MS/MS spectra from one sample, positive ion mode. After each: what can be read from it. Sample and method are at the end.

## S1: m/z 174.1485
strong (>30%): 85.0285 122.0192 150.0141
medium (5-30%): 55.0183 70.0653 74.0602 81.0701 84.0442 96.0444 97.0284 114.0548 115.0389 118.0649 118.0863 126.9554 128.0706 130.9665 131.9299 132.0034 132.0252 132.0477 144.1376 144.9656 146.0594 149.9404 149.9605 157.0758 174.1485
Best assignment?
Best ion formula, uncertain: C9H20NO2+. Some main peaks are unassigned, so the spectrum may be mixed. Retention time: 0.8 min.

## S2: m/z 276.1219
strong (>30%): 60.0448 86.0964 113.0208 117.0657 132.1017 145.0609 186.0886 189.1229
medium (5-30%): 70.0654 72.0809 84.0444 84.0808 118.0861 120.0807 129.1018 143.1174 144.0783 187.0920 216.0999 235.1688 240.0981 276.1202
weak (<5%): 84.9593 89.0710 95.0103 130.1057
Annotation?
C13H19NNaO4+; most likely C13H19NO4 as [M+Na]+. No structure assigned. This scan alone may not settle the call. Retention time: 0.9 min.
Peak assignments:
  60.0448 C2H6NO+
  70.0654 C4H8N+
  72.0809 C4H10N+
  84.0444 C4H6NO+
  84.0808 C5H10N+
  86.0964 C5H12N+
  95.0103 C3H4NaO2+
  113.0208 C3H6NaO3+
  118.0861 C5H12NO2+
  120.0807 C8H10N+
  132.1017 C6H14NO2+
  144.0783 C8H11NNa+
  186.0886 C10H13NNaO+ (loss of C3H6O3)
  216.0999 C11H15NNaO2+ (loss of C2H4O2)
  276.1202 C13H19NNaO4+ precursor

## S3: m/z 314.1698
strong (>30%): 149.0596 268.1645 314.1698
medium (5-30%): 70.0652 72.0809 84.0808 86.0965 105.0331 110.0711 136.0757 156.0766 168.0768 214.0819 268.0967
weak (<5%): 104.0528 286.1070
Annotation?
Losses from the precursor: CH2O2 to 268.1645. Candidate ion formulas, none certain: C14H24N3O5+ 0.83. If right, neutral C14H23N3O5, [M+H]+. Assuming C14H24N3O5+: fragment formulas: 268.1645 C13H22N3O3+, 214.0819 C8H12N3O4+, 168.0768 C7H10N3O2+, 156.0766 C6H10N3O2+, 149.0596 C9H9O2+, 136.0757 C8H10NO+, 110.0711 C5H8N3+, 105.0331 C7H5O+, 86.0965 C5H12N+, 84.0808 C5H10N+, 72.0809 C4H10N+, 70.0652 C4H8N+. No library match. Retention time: 0.9 min.

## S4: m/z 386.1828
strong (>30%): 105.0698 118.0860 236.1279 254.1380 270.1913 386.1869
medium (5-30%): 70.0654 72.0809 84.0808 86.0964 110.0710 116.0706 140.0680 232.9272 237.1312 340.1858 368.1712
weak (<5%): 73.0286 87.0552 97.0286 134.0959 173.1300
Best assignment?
Losses from the precursor: H2O to 368.1712. Fragments with one fitting formula: 118.0860 C5H12NO2+, 116.0706 C5H10NO2+, 105.0698 C8H9+, 86.0964 C5H12N+, 84.0808 C5H10N+, 72.0809 C4H10N+, 70.0654 C4H8N+. Formula: undetermined. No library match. Retention time: 0.9 min.

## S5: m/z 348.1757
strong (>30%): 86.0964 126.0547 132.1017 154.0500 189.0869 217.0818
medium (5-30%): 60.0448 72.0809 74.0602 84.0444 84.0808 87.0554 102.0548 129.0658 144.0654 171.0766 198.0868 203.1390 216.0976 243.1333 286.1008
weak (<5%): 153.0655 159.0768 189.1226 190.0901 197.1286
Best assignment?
Tentatively Ser-Glu-Ile, CCC(C)C(NC(=O)C(CCC(=O)O)NC(=O)C(N)CO)C(=O)O or a related isomer (C14H25N3O7, [M+H]+). Retention time: 0.9 min.
Peak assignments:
  60.0448 C2H6NO+
  72.0809 C4H10N+
  74.0602 C3H8NO+
  84.0444 C4H6NO+
  84.0808 C5H10N+
  86.0964 C5H12N+
  87.0554 C3H7N2O+
  102.0548 C4H8NO2+
  126.0547 C6H8NO2+
  129.0658 C5H9N2O2+
  132.1017 C6H14NO2+
  144.0654 C6H10NO3+
  153.0655 C7H9N2O2+
  154.0500 C7H8NO3+
  159.0768 C6H11N2O3+
  171.0766 C7H11N2O3+
  189.0869 C7H13N2O4+
  189.1226 C8H17N2O3+
  197.1286 C10H17N2O2+
  198.0868 C8H12N3O3+
  203.1390 C9H19N2O3+
  216.0976 C8H14N3O4+
  217.0818 C8H13N2O5+
  243.1333 C11H19N2O4+
Candidates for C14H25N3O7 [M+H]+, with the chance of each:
  Ser-Glu-Leu, CC(C)CC(NC(=O)C(CCC(=O)O)NC(=O)C(N)CO)C(=O)O (24%)
  Ser-Glu-Ile, CCC(C)C(NC(=O)C(CCC(=O)O)NC(=O)C(N)CO)C(=O)O (7%)
  none of these (69%)

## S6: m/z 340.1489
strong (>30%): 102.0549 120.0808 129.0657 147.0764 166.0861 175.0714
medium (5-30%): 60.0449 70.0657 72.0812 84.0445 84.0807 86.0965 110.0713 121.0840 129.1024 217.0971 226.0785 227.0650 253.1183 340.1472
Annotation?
Tentatively Ser-Ser-Phe, NC(CO)C(=O)NC(CO)C(=O)NC(Cc1ccccc1)C(=O)O or a related isomer (C15H21N3O6, [M+H]+). Likely class: Polypeptides. Retention time: 1.0 min.
Peak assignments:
  60.0449 C2H6NO+
  70.0657 C4H8N+
  72.0812 C4H10N+
  84.0445 C4H6NO+
  84.0807 C5H10N+
  86.0965 C5H12N+
  102.0549 C4H8NO2+
  110.0713 C5H8N3+
  120.0808 C8H10N+
  129.0657 C5H9N2O2+
  129.1024 C6H13N2O+
  147.0764 C5H11N2O3+
  166.0861 C9H12NO2+
  175.0714 C6H11N2O4+
  217.0971 C12H13N2O2+
  227.0650 C9H11N2O5+
  253.1183 C12H17N2O4+ (loss of C3H5NO2)
  340.1472 C15H22N3O6+ precursor
Candidates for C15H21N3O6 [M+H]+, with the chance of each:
  Ser-Ser-Phe, NC(CO)C(=O)NC(CO)C(=O)NC(Cc1ccccc1)C(=O)O (61%)
  none of these (39%)

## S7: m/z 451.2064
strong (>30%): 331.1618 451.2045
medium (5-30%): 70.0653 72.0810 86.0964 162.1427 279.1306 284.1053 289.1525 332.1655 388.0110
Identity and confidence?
Losses from the precursor: C6H10O5 to 289.1525. Fragments with one fitting formula: 86.0964 C5H12N+, 72.0810 C4H10N+, 70.0653 C4H8N+. Formula: undetermined. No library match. Retention time: 1.0 min.

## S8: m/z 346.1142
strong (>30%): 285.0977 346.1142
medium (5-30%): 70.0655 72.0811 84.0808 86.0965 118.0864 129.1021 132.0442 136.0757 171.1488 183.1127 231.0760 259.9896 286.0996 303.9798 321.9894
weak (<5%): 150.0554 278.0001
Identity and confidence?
Fragments with one fitting formula: 118.0864 C5H12NO2+, 86.0965 C5H12N+, 84.0808 C5H10N+, 72.0811 C4H10N+, 70.0655 C4H8N+. Formula: undetermined. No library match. Retention time: 1.0 min.

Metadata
Sample origin: Mus musculus
Acquired on: Q Exactive
Preparation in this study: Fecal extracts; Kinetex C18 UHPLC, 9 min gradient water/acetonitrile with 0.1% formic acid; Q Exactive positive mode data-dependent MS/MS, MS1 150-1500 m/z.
Method: C18 UHPLC, Q Exactive, positive mode
Strain: C57BL/6N
Material: feces
Project: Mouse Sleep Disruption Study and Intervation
